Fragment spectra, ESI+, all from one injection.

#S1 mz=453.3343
453.335(144) <C28H46NaO3+ precursor>
205.046(56)
188.040(100)
187.036(1000) <C9H8NaO3+>
Interpretation: Tentative composition C28H46NaO3+. (p = 0.58). Eluted at 10.6 min.
Ranked candidates for C28H46O3 [M+Na]+: 11% Cc1c(O)cc2c(c1C=O)OC(C)(CCCC(C)CCCC(C)CCCC(C)C)CC2 | 10% Cc1cc(O)c(C=O)c2c1OC(C)(CCCC(C)CCCC(C)CCCC(C)C)CC2 | 6% CC(=O)c1c(O)ccc2c1OC(C)(CCCC(C)CCCC(C)CCCC(C)C)CC2 | 4% CC(=O)c1cc2c(cc1O)OC(C)(CCCC(C)CCCC(C)CCCC(C)C)CC2 | 69% not listed

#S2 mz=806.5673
806.567(1000) <C44H82NNaO8P+ precursor>
750.511(109)
749.508(277) <C41H75NaO8P+ (loss of C3H7N)>
748.497(284)
747.493(608) <C41H73NaO8P+ (loss of C3H9N)>
626.520(73)
625.515(225)
624.504(236)
623.501(570)
604.537(36)
603.535(108)
602.521(108)
601.520(223)
463.223(31)
184.073(196)
164.992(56) <C2H7NaO5P+>
146.981(830) <C2H5NaO4P+>
86.097(80) <C5H12N+>
Interpretation: Tentative composition C44H82NNaO8P+. Likely class: Glycerophospholipids. (p = 0.74). Eluted at 13.1 min.

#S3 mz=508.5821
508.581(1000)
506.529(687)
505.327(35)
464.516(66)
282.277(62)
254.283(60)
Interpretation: Tentative composition C35H74N+. This scan alone may not settle the call. Eluted at 11.0 min.

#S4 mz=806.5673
806.567(901) <C44H82NNaO8P+ precursor>
750.513(106)
749.506(319) <C41H75NaO8P+ (loss of C3H7N)>
748.499(232)
747.493(520) <C41H73NaO8P+ (loss of C3H9N)>
626.519(100)
625.515(278)
624.506(226)
623.500(505)
604.538(50)
603.533(141)
602.523(109)
601.517(218)
502.331(34)
465.240(58) <C23H39NaO6P+>
184.072(142)
164.992(76) <C2H7NaO5P+>
146.981(1000) <C2H5NaO4P+>
86.097(81) <C5H12N+>
Interpretation: Tentative composition C44H82NNaO8P+. Likely class: Glycerophospholipids. (p = 0.74). Eluted at 10.2 min.

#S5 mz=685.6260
683.673(97)
683.437(72)
682.673(169)
668.613(163)
667.616(241) <C44H79N2O2+ (loss of H2O)>
665.665(176)
664.661(300)
647.362(84)
646.648(64)
569.323(96)
513.249(77)
404.374(108)
403.368(218) <C26H47N2O+>
402.354(92)
401.352(212) <C26H45N2O+>
387.346(321)
386.342(1000) <C26H44NO+>
385.328(226)
384.326(556) <C26H42NO+>
382.406(70) <C25H52NO+>
355.302(71)
318.303(130) <C21H38N2+•>
300.291(314) <C18H38NO2+>
283.280(95)
282.279(307) <C18H36NO+>
265.257(110)
264.269(156) <C18H34N+>
105.070(112) <C8H9+>
Interpretation: Tentative composition C44H81N2O3+. (p = 0.59). Eluted at 11.1 min.
Ranked candidates for C44H80N2O3 [M+H]+: 26% CCCCCCCCCCCCCCCCCC(=O)NCc1cccc(CNC(=O)CCCCCCCCCCC(O)CCCCCC)c1 | 74% not listed

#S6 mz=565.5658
565.567(96) <C36H73N2O2+ precursor>
328.338(46)
327.337(250) <C20H43N2O+>
312.319(41)
311.314(217)
310.310(929) <C20H40NO+>
309.327(151) <C20H41N2+>
300.294(78)
299.305(224) <C18H39N2O+>
283.282(182)
282.279(1000) <C18H36NO+>
281.294(129)
Interpretation: Likely N-[2-(hexadecanoylamino)ethyl]octadecanamide, CCCCCCCCCCCCCCCCCC(=O)NCCNC(=O)CCCCCCCCCCCCCCC or a close isomer (C36H72N2O2, [M+H]+). Likely class: Fatty Acyls. (p = 0.73). Eluted at 13.1 min.
Ranked candidates for C36H72N2O2 [M+H]+: 73% N-[2-(hexadecanoylamino)ethyl]octadecanamide, CCCCCCCCCCCCCCCCCC(=O)NCCNC(=O)CCCCCCCCCCCCCCC | 27% not listed

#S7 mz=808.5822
808.583(614) <C44H84NNaO8P+ precursor>
806.568(492)
751.515(38)
750.513(161)
749.509(312) <C41H75NaO8P+ (loss of C3H9N)>
748.498(127)
747.495(283)
626.519(141)
625.517(329)
624.506(126)
623.501(260)
605.539(31)
604.531(56)
603.533(142)
602.525(70)
601.520(154) <C39H69O4+>
465.240(44) <C23H39NaO6P+>
185.078(51)
184.073(1000)
164.991(51) <C2H7NaO5P+>
146.981(651) <C2H5NaO4P+>
86.097(62) <C5H12N+>
Interpretation: Tentative composition C44H84NNaO8P+. This ion alone may not settle the call. (p = 0.64). Eluted at 10.6 min.

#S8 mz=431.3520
431.354(169) <C28H47O3+ precursor>
413.346(56)
319.232(39)
277.180(45) <C17H25O3+>
271.987(39)
235.130(98)
222.121(41)
221.117(85) <C13H17O3+>
217.124(65)
207.100(204)
205.122(51) <C13H17O2+>
203.107(44) <C13H15O2+>
193.084(130)
191.076(38)
189.092(134) <C12H13O2+>
185.091(43)
179.068(139)
177.091(92) <C11H13O2+>
168.072(101)
167.070(1000) <C9H11O3+>
166.059(57)
165.093(192)
165.054(242) <C9H9O3+>
161.062(65)
152.079(62)
151.075(501) <C9H11O2+>
137.060(171) <C8H9O2+>
85.104(41)
Interpretation: Ion C28H47O3+, likely [M+H]+ of C28H46O3; structure open. (p = 0.71). Eluted at 10.6 min.
Ranked candidates for C28H46O3 [M+H]+: 11% CC1=C(C)C2=C(CCC(C)(CCCC(C)CCCC(C)CCCC(C)C)O2)C(=O)C1=O | 6% CC(=CCC1=C(O)C(C)=C(C)C(=O)C1=O)CCCC(C)CCCC(C)CCCC(C)C | 5% Cc1c(O)cc2c(c1C)OC(C)(CCCC(C)CCCC(C)CCCC(C)C)CC2=O | 3% Cc1c(O)cc2c(c1C=O)OC(C)(CCCC(C)CCCC(C)CCCC(C)C)CC2 | 75% not listed

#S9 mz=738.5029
602.522(272)
601.520(1000)
599.504(53)
597.486(52)
339.290(39)
337.273(32)
308.296(33)
306.279(53) <C20H36NO+>
263.236(38)
184.074(101)
164.007(32)
Interpretation: Tentative composition C39H74NNaO8P+. Likely class: Glycerophospholipids. (p = 0.86). Eluted at 9.3 min.

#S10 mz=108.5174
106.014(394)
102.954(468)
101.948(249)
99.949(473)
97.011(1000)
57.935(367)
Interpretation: Likely inorganic or metal-containing ion. This scan alone may not settle the call. (p = 0.77). Eluted at 13.2 min.

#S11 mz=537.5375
537.537(42) <C34H69N2O2+ precursor>
535.325(31)
300.308(41)
299.305(242) <C18H39N2O+>
283.282(184)
282.279(1000) <C18H36NO+>
281.295(142) <C18H37N2+>
Interpretation: [M+H]+ of C34H68N2O2; a weak lead is N-[2-(hexadecanoylamino)ethyl]hexadecanamide, CCCCCCCCCCCCCCCC(=O)NCCNC(=O)CCCCCCCCCCCCCCC or something close to it. Likely class: Fatty Acyls. (p = 0.68). Eluted at 11.9 min.
Ranked candidates for C34H68N2O2 [M+H]+: 68% N-[2-(hexadecanoylamino)ethyl]hexadecanamide, CCCCCCCCCCCCCCCC(=O)NCCNC(=O)CCCCCCCCCCCCCCC | 32% not listed

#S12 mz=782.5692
782.567(60) <C44H81NO8P+ precursor>
780.551(118)
722.482(34)
721.478(68)
598.488(31)
597.484(71) <C32H70O7P+>
575.504(33)
185.076(52)
184.073(1000)
146.982(104)
Interpretation: Tentative composition C44H81NO8P+. Likely class: Glycerophospholipids. (p = 0.70). Eluted at 9.8 min.

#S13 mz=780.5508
780.552(282) <C42H80NNaO8P+ precursor>
723.490(34)
722.482(78)
721.478(179) <C39H71NaO8P+ (loss of C3H9N)>
599.496(30)
598.489(68)
597.485(173)
576.508(34)
575.504(84)
185.076(39)
184.073(1000)
146.981(257) <C2H5NaO4P+>
Interpretation: Tentative composition C42H80NNaO8P+. Likely class: Glycerophospholipids. (p = 0.62). Eluted at 9.8 min.

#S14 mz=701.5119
699.478(46)
698.457(96)
603.536(170) <C39H71O4+ (loss of H3PO4)>
602.528(232) <C39H70O4+•>
601.518(686) <C39H69O4+ (loss of H5O4P)>
600.508(101)
577.510(84)
576.507(455)
575.504(1000) <C37H67O4+>
574.492(51)
573.485(117)
397.381(74) <C29H49+>
384.331(85)
340.297(90)
339.287(70)
337.273(157) <C21H37O3+>
313.270(134)
263.238(68) <C18H31O+>
245.231(53)
183.043(82)
155.012(70)
137.133(62) <C10H17+>
133.098(50)
95.086(147) <C7H11+>
81.072(54)
Interpretation: [M+H]+ of C39H73O8P; a weak lead is CCCCCC=CCC=CCCCCCCCC(=O)OCC(COP(=O)(O)OCC)OC(=O)CCCCCCCCCCCCCCC or something close to it. This scan alone may not settle the call. (p = 0.52). Eluted at 10.8 min.
Ranked candidates for C39H73O8P [M+H]+: 30% 1-palmitoyl-2-linoleoyl-glycero-3-phosphoethanol, CCCCCC=CCC=CCCCCCCCC(=O)OC(COC(=O)CCCCCCCCCCCCCCC)COP(=O)(O)OCC | 12% CCCCCC=CCC=CCCCCCCCC(=O)OCC(COP(=O)(O)OCC)OC(=O)CCCCCCCCCCCCCCC | 58% not listed

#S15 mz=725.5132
723.495(215)
722.490(44)
602.523(79)
601.520(141) <C39H69O4+>
600.510(427)
599.504(1000) <C39H67O4+>
597.489(194) <C39H65O4+>
575.511(63)
551.505(88) <C35H67O4+>
338.274(35)
337.273(168) <C21H37O3+>
329.171(39)
264.238(39)
263.235(83)
245.227(36)
184.073(40)
183.039(70)
148.997(288)
147.116(33)
137.131(80)
133.097(34)
123.116(62)
121.101(48) <C9H13+>
109.102(57) <C8H13+>
95.086(85) <C7H11+>
Interpretation: Ion C41H74O8P+, likely [M+H]+ of C41H73O8P; structure open. (p = 0.96). Eluted at 10.9 min.
Ranked candidates for C41H73O8P [M+H]+: 30% CCCCCC=CCC=CCCCCCCCC(=O)OCC(COP(=O)(O)OCC)OC(=O)CCCCCCCC=CCC=CCCCCC | 9% CCC=CCC=CCC=CCCCCCCCCCC(=O)OC(COC(=O)CCCCCCCC=CCCCCCC)COP(=O)(O)OCC | 61% not listed

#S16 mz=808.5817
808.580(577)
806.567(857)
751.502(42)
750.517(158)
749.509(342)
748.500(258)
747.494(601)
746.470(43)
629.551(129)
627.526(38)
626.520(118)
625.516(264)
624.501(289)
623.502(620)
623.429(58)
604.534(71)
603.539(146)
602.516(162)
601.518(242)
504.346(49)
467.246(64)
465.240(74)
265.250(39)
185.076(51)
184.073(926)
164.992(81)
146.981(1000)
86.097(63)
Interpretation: Neutral losses: C3H9N to 749.509. Low-mass fragments fit 86.097 C5H12N+. Formula: undetermined. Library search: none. Eluted at 10.0 min.

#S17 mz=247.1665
165.114(104) <C8H13N4+ (loss of C4H6N2)>
148.087(313) <C8H10N3+ (loss of C4H9N3)>
125.093(45)
124.087(1000) <C6H10N3+>
122.072(38)
107.059(61)
Interpretation: Tentative composition C12H19N6+. (p = 0.74). Eluted at 13.2 min.

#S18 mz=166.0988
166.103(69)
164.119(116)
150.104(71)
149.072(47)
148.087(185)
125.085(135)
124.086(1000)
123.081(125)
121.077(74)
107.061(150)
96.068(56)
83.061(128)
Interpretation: Low-mass fragments fit 148.087 C8H10N3+, 123.081 C8H11O+, 83.061 C4H7N2+. Formula: undetermined. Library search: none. Eluted at 13.1 min.

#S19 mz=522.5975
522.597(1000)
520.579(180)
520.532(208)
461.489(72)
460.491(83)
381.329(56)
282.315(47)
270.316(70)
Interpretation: The ion is C36H76N+. This scan alone may not settle the call. Eluted at 12.2 min.

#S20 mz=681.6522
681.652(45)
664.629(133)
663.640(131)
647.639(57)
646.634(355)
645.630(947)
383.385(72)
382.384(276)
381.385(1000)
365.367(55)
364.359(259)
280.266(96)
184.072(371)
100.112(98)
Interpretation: Neutral losses: H2O to 663.640, 2 H2O to 645.630. Low-mass fragments fit 100.112 C6H14N+. Formula: undetermined. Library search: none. Eluted at 9.7 min.

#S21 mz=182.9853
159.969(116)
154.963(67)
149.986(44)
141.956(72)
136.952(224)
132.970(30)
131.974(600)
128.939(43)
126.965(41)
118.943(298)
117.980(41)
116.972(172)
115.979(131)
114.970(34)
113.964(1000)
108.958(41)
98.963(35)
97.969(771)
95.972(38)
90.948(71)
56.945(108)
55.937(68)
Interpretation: Likely inorganic or metal-containing ion. (p = 0.80). Eluted at 13.4 min.

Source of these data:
Instrument: maXis
Run type: blank
Method: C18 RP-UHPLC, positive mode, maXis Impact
Dataset: GFOP - Food - Plate11 grain nut
